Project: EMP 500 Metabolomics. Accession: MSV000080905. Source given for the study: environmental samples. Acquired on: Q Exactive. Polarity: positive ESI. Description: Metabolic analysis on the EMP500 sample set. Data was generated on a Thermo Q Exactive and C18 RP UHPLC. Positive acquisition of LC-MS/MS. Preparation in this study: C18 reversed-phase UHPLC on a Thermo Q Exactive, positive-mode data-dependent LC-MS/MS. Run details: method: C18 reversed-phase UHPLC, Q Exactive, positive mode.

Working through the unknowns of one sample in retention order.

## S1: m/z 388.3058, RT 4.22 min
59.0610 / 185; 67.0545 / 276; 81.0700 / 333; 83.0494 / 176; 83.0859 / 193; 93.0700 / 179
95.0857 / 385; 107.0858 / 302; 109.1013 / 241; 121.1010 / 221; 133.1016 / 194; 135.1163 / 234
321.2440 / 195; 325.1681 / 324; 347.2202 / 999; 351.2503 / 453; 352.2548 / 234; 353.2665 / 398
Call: C21H42NO5+; most likely C21H38O5 as [M+NH4]+. No structure assigned. Estimated probability 0.76.
Peak formulas, by exact mass: 67.0545 = C5H7+; 81.0700 = C6H9+; 83.0494 = C5H7O+; 83.0859 = C6H11+; 93.0700 = C7H9+; 95.0857 = C7H11+; 107.0858 = C8H11+; 109.1013 = C8H13+; 121.1010 = C9H13+; 133.1016 = C10H13+; 135.1163 = C10H15+; 321.2440 = C20H33O3+

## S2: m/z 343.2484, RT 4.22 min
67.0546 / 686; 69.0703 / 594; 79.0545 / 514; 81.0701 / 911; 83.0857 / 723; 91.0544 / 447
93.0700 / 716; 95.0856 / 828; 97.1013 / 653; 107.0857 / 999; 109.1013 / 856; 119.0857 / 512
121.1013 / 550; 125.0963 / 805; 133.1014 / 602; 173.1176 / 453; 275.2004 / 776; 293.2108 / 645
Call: C19H35O5+; most likely C19H34O5 as [M+H]+. No structure assigned. Estimated probability 0.80.
Peak formulas, by exact mass: 67.0546 = C5H7+; 69.0703 = C5H9+; 79.0545 = C6H7+; 81.0701 = C6H9+; 83.0857 = C6H11+; 91.0544 = C7H7+; 93.0700 = C7H9+; 95.0856 = C7H11+; 97.1013 = C7H13+; 107.0857 = C8H11+; 109.1013 = C8H13+; 119.0857 = C9H11+; 121.1013 = C9H13+; 125.0963 = C8H13O+; 133.1014 = C10H13+; 173.1176 = C9H17O3+; 275.2004 = C18H27O2+; 293.2108 = C18H29O3+

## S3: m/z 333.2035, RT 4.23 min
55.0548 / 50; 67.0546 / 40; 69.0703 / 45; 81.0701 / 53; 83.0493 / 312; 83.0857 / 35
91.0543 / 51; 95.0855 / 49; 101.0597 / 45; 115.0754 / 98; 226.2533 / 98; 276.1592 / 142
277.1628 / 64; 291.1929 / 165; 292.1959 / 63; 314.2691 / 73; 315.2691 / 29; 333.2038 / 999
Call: C18H30NaO4+; most likely C18H30O4 as [M+Na]+. No structure assigned. A better scan would help confirm this. Estimated probability 0.88.
Peak formulas, by exact mass: 55.0548 = C4H7+; 67.0546 = C5H7+; 69.0703 = C5H9+; 81.0701 = C6H9+; 83.0493 = C5H7O+; 83.0857 = C6H11+; 91.0543 = C7H7+; 95.0855 = C7H11+; 101.0597 = C5H9O2+; 115.0754 = C6H11O2+; 291.1929 = C16H28NaO3+; 333.2038 = C18H30NaO4+ precursor

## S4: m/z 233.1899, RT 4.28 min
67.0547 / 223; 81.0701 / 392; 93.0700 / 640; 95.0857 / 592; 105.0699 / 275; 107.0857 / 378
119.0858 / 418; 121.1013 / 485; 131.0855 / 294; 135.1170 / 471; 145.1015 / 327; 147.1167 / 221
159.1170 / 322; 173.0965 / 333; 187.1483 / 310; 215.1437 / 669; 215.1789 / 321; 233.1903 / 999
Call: Ion formula C16H25O+; adduct and structure open. Estimated probability 1.00.
Peak formulas, by exact mass: 67.0547 = C5H7+; 81.0701 = C6H9+; 93.0700 = C7H9+; 95.0857 = C7H11+; 105.0699 = C8H9+; 107.0857 = C8H11+; 119.0858 = C9H11+; 121.1013 = C9H13+; 131.0855 = C10H11+; 135.1170 = C10H15+; 145.1015 = C11H13+; 147.1167 = C11H15+; 159.1170 = C12H15+; 187.1483 = C14H19+; 215.1789 = C16H23+; 233.1903 = C16H25O+ precursor

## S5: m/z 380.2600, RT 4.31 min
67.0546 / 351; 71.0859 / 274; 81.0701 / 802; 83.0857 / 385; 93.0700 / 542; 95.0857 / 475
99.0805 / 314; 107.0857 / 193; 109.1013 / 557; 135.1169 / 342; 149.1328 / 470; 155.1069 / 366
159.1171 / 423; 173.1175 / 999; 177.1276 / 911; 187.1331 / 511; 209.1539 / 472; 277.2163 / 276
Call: By mass alone: 173.1175 C9H17O3+, 159.1171 C12H15+, 155.1069 C9H15O2+, 149.1328 C11H17+, 135.1169 C10H15+, 109.1013 C8H13+, 107.0857 C8H11+, 99.0805 C6H11O+, 95.0857 C7H11+, 93.0700 C7H9+, 83.0857 C6H11+, 81.0701 C6H9+, 71.0859 C5H11+, 67.0546 C5H7+. Formula: undetermined. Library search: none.

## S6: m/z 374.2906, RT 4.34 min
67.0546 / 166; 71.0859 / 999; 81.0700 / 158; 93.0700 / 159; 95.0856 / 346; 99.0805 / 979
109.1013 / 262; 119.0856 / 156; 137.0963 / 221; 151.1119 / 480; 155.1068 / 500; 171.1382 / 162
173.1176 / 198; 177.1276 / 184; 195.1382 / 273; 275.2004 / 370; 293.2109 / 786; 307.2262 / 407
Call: Tentative composition C20H40NO5+. Estimated probability 0.84.
Peak formulas, by exact mass: 67.0546 = C5H7+; 71.0859 = C5H11+; 81.0700 = C6H9+; 93.0700 = C7H9+; 95.0856 = C7H11+; 99.0805 = C6H11O+; 109.1013 = C8H13+; 119.0856 = C9H11+; 137.0963 = C9H13O+; 151.1119 = C10H15O+; 155.1068 = C9H15O2+; 171.1382 = C10H19O2+; 173.1176 = C9H17O3+; 177.1276 = C12H17O+; 195.1382 = C12H19O2+; 275.2004 = C18H27O2+; 293.2109 = C18H29O3+; 307.2262 = C19H31O3+

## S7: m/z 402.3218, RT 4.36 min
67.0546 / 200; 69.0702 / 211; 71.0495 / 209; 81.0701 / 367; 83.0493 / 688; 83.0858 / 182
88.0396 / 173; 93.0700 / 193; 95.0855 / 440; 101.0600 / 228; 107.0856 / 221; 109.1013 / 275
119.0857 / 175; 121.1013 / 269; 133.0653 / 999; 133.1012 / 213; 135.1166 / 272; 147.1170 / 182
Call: Tentative composition C22H44NO5+. Estimated probability 0.78.
Peak formulas, by exact mass: 67.0546 = C5H7+; 69.0702 = C5H9+; 71.0495 = C4H7O+; 81.0701 = C6H9+; 83.0493 = C5H7O+; 83.0858 = C6H11+; 93.0700 = C7H9+; 95.0855 = C7H11+; 101.0600 = C5H9O2+; 107.0856 = C8H11+; 109.1013 = C8H13+; 119.0857 = C9H11+; 121.1013 = C9H13+; 133.0653 = C9H9O+; 133.1012 = C10H13+; 135.1166 = C10H15+; 147.1170 = C11H15+

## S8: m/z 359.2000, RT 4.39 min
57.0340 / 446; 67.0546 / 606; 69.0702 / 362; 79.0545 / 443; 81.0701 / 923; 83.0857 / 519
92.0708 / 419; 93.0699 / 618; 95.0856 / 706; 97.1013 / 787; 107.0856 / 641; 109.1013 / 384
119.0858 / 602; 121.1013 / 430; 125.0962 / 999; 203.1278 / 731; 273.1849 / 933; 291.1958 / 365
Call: By mass alone: 125.0962 C8H13O+, 121.1013 C9H13+, 119.0858 C9H11+, 109.1013 C8H13+, 107.0856 C8H11+, 97.1013 C7H13+, 95.0856 C7H11+, 93.0699 C7H9+, 92.0708 C3H10NO2+, 83.0857 C6H11+, 81.0701 C6H9+, 79.0545 C6H7+, 69.0702 C5H9+, 67.0546 C5H7+, 57.0340 C3H5O+. Formula: undetermined. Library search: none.

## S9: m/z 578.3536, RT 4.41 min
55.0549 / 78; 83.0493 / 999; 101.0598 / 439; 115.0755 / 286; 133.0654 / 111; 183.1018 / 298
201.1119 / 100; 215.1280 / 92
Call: Tentative composition C28H52NO11+. Estimated probability 0.81.
Peak formulas, by exact mass: 55.0549 = C4H7+; 83.0493 = C5H7O+; 101.0598 = C5H9O2+; 115.0755 = C6H11O2+; 133.0654 = C9H9O+; 183.1018 = C10H15O3+; 201.1119 = C10H17O4+; 215.1280 = C11H19O4+

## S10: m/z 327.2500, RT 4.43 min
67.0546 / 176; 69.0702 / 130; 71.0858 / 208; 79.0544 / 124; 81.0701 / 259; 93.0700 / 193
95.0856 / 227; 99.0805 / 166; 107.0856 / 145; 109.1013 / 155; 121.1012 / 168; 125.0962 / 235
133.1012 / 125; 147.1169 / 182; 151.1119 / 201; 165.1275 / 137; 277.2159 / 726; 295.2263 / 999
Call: Tentative composition C17H36NaO4+. This ion alone may not settle the call. Estimated probability 0.53.
Peak formulas, by exact mass: 67.0546 = C5H7+; 69.0702 = C5H9+; 71.0858 = C5H11+; 79.0544 = C6H7+; 81.0701 = C6H9+; 93.0700 = C7H9+; 95.0856 = C7H11+; 99.0805 = C6H11O+; 107.0856 = C8H11+; 109.1013 = C8H13+; 121.1012 = C9H13+; 125.0962 = C8H13O+; 133.1012 = C10H13+; 147.1169 = C11H15+; 151.1119 = C10H15O+; 165.1275 = C11H17O+

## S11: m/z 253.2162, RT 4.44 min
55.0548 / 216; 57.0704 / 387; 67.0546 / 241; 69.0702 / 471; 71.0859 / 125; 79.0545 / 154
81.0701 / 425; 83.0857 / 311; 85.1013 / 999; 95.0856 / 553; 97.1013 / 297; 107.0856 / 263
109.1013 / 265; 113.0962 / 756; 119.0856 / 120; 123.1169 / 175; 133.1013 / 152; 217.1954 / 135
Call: [M+H-H2O]+ of C16H30O3; best candidate, uncertain: 10-keto palmitic acid, CCCCCCC(=O)CCCCCCCCC(=O)O. Likely class: Fatty Acyls. Estimated probability 0.58.
Ranked candidates for C16H30O3 [M+H-H2O]+: 10-keto palmitic acid, CCCCCCC(=O)CCCCCCCCC(=O)O (0.58); other (0.42)
Peak formulas, by exact mass: 55.0548 = C4H7+; 57.0704 = C4H9+; 67.0546 = C5H7+; 69.0702 = C5H9+; 71.0859 = C5H11+; 79.0545 = C6H7+; 81.0701 = C6H9+; 83.0857 = C6H11+; 85.1013 = C6H13+; 95.0856 = C7H11+; 97.1013 = C7H13+; 107.0856 = C8H11+; 109.1013 = C8H13+; 113.0962 = C7H13O+; 119.0856 = C9H11+; 123.1169 = C9H15+; 133.1013 = C10H13+; 217.1954 = C16H25+

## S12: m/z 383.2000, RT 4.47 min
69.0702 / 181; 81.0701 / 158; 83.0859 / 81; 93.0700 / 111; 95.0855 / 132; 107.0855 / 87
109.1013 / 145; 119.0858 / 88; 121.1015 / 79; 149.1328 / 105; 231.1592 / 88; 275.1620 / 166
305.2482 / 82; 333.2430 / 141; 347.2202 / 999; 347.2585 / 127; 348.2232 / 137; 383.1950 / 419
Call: By mass alone: 149.1328 C11H17+, 121.1015 C9H13+, 119.0858 C9H11+, 109.1013 C8H13+, 107.0855 C8H11+, 95.0855 C7H11+, 93.0700 C7H9+, 83.0859 C6H11+, 81.0701 C6H9+, 69.0702 C5H9+. Formula: undetermined. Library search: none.

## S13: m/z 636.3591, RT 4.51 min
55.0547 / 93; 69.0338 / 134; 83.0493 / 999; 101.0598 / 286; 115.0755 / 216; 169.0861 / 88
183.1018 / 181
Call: C30H54NO13+; most likely C30H50O13 as [M+NH4]+. No structure assigned. Estimated probability 0.82.
Peak formulas, by exact mass: 55.0547 = C4H7+; 69.0338 = C4H5O+; 83.0493 = C5H7O+; 101.0598 = C5H9O2+; 115.0755 = C6H11O2+; 169.0861 = C9H13O3+; 183.1018 = C10H15O3+

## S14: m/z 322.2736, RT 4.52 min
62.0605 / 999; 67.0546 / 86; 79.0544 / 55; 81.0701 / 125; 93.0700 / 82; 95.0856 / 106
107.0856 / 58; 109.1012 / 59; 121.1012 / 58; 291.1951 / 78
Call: Tentatively the lipid NAE 18:3 (C20H35NO2, [M+H]+). Estimated probability 0.97.
Peak formulas, by exact mass: 62.0605 = C2H8NO+; 67.0546 = C5H7+; 79.0544 = C6H7+; 81.0701 = C6H9+; 93.0700 = C7H9+; 95.0856 = C7H11+; 107.0856 = C8H11+; 109.1012 = C8H13+; 121.1012 = C9H13+

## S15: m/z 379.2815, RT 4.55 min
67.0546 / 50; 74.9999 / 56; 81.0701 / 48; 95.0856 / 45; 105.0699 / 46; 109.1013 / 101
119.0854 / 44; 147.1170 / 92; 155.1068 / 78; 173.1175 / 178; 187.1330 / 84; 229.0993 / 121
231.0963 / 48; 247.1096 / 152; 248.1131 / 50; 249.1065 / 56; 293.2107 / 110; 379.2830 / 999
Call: C21H40NaO4+; most likely C21H40O4 as [M+Na]+. No structure assigned. Likely class: Glycerolipids. This ion alone may not settle the call. Estimated probability 0.88.
Peak formulas, by exact mass: 67.0546 = C5H7+; 81.0701 = C6H9+; 95.0856 = C7H11+; 105.0699 = C8H9+; 109.1013 = C8H13+; 119.0854 = C9H11+; 147.1170 = C11H15+; 155.1068 = C9H15O2+; 173.1175 = C9H17O3+; 187.1330 = C10H19O3+; 379.2830 = C21H40NaO4+ precursor
